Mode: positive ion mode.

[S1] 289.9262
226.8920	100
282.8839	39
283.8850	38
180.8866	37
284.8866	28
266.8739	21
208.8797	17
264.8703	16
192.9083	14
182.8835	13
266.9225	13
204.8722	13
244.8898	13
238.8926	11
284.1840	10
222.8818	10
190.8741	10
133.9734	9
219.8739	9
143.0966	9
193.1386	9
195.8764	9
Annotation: Likely inorganic or metal-containing ion. tR 10.2 min.

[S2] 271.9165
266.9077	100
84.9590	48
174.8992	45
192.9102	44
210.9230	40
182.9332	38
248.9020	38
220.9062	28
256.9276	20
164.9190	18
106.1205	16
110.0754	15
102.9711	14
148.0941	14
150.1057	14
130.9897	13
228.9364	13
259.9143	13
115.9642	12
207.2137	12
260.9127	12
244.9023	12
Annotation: Likely inorganic or metal-containing ion. tR 10.3 min.

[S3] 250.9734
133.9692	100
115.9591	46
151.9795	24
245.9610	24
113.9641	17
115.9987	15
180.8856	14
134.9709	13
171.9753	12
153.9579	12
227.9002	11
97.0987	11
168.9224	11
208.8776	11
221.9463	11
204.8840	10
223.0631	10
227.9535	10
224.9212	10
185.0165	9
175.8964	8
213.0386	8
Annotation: Likely inorganic or metal-containing ion. tR 10.3 min.

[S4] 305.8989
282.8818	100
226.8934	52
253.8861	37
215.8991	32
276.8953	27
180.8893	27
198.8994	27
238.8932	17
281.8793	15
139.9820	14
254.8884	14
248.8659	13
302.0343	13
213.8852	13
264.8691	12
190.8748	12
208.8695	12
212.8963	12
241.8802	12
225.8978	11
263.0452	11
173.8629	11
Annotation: Likely inorganic or metal-containing ion. tR 10.3 min.

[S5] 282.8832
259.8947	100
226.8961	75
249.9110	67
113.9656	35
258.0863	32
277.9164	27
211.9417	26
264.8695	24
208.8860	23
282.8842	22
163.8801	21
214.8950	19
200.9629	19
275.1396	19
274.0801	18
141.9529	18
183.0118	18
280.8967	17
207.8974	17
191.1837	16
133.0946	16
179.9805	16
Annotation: Likely inorganic or metal-containing ion. tR 10.3 min.

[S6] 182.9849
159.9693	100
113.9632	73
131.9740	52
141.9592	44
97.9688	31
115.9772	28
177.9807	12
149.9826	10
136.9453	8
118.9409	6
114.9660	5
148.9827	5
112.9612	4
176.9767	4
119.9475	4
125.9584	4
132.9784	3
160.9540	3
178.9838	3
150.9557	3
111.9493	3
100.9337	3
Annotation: Likely inorganic or metal-containing ion. tR 10.4 min.

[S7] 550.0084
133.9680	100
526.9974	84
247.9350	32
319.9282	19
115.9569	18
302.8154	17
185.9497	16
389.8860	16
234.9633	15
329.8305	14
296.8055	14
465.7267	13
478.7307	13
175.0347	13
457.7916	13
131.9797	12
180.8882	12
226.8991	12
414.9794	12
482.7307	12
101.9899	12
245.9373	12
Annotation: Likely inorganic or metal-containing ion. tR 10.4 min.

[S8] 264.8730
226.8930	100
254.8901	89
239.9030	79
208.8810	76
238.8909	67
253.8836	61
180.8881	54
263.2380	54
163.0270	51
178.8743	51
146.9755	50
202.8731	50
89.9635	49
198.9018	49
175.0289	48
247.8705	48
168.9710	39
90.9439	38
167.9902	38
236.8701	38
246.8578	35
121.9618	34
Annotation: Likely inorganic or metal-containing ion. tR 10.4 min.

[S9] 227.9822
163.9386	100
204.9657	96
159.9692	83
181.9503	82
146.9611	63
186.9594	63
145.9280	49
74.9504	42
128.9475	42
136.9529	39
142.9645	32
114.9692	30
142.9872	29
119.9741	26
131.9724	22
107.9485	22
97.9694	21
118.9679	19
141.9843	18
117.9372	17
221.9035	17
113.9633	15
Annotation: Likely inorganic or metal-containing ion. tR 10.5 min.

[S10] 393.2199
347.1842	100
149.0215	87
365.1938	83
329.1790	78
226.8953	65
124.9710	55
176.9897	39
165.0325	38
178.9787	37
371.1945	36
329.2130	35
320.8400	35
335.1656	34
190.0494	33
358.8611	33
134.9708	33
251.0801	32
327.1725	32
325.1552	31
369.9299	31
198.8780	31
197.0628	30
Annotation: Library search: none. Formula: undetermined. Precursor loses C5H8 to 325.1552. tR 10.5 min.

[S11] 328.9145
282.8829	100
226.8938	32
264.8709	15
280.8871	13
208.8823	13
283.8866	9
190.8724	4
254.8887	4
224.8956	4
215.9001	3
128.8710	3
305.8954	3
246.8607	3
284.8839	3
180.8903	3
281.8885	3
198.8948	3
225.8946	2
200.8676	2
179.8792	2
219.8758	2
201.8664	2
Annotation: Likely inorganic or metal-containing ion. tR 10.6 min.

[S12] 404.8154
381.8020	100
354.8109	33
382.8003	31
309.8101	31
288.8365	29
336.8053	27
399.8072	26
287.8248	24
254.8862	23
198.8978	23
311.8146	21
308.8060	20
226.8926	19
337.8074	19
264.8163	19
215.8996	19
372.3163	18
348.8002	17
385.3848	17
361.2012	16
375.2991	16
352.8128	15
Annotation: Likely inorganic or metal-containing ion. tR 10.6 min.

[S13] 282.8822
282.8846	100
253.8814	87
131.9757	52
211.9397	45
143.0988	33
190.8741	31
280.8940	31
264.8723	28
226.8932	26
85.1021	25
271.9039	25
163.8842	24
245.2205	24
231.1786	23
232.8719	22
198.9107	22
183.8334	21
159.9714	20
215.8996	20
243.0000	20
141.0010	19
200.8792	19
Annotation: Likely inorganic or metal-containing ion. tR 10.7 min.

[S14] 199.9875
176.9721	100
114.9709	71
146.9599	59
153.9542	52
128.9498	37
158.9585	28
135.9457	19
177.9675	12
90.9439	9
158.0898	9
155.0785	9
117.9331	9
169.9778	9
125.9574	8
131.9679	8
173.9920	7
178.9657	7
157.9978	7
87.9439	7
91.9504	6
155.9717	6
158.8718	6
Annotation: Likely inorganic or metal-containing ion. tR 10.8 min.

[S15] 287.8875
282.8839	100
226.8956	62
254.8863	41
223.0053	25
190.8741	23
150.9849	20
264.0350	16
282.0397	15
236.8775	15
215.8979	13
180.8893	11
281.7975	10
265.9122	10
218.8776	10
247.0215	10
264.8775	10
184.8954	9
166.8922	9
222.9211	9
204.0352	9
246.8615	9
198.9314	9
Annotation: Likely inorganic or metal-containing ion. tR 10.8 min.

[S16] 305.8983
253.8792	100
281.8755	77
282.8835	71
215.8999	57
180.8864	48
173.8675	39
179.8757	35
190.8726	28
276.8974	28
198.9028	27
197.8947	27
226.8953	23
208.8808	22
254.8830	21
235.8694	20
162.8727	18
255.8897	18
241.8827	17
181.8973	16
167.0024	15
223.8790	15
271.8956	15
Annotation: Likely inorganic or metal-containing ion. tR 10.9 min.

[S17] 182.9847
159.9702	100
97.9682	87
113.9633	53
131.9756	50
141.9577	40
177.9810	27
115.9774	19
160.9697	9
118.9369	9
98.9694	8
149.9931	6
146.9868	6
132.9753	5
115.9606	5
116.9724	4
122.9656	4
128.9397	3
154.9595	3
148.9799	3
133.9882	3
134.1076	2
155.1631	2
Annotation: Likely inorganic or metal-containing ion. tR 10.9 min.

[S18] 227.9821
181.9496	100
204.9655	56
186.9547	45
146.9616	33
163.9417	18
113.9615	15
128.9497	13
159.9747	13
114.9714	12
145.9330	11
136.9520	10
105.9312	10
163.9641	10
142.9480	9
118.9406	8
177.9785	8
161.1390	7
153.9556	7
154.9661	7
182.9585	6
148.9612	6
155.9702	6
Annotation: Likely inorganic or metal-containing ion. tR 11.1 min.

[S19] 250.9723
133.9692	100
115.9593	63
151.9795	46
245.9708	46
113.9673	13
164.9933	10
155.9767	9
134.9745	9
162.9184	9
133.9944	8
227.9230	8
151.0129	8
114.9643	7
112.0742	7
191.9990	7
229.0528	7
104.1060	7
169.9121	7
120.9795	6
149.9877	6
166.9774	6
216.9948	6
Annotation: Likely inorganic or metal-containing ion. tR 11.2 min.

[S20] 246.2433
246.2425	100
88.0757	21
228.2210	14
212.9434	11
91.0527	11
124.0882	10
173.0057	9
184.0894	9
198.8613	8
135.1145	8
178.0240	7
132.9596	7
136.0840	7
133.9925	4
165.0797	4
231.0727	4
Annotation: Best ion formula, uncertain: C14H32NO2+. This scan alone may not settle the call. tR 11.5 min.

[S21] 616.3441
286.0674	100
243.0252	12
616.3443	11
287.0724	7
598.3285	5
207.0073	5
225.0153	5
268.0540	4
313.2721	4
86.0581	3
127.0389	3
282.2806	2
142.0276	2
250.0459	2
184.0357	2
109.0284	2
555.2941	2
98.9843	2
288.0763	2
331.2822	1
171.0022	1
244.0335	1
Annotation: C27H55NO12P+; most likely C27H54NO12P as [M+H]+. No structure assigned. Class: Glycerophospholipids. tR 11.5 min.
Peak assignments: 616.3443: C27H55NO12P+ precursor | 286.0674: C8H17NO8P+ | 243.0252: C6H12O8P+ | 225.0153: C6H10O7P+

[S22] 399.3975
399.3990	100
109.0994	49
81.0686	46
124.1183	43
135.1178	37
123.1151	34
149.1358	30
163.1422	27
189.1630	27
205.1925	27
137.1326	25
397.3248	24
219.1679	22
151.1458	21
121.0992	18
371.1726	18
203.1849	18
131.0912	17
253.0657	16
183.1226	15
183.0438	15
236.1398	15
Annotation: Best ion formula, uncertain: C29H51+. This scan alone may not settle the call. Much of the strong signal is not assigned to this ion. tR 11.6 min.

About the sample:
Sample origin: Homo sapiens
Instrument: maXis
Preparation in this study: Fecal swabs extracted in 90% ethanol with sonication, dried and resuspended; reverse-phase C18 UHPLC with water/acetonitrile and 0.1% formic acid, Bruker Impact HD qTOF, data-dependent MS/MS.
Material: feces (swab extract)
Extract: 90% ethanol
Project: AMG 500 09202016
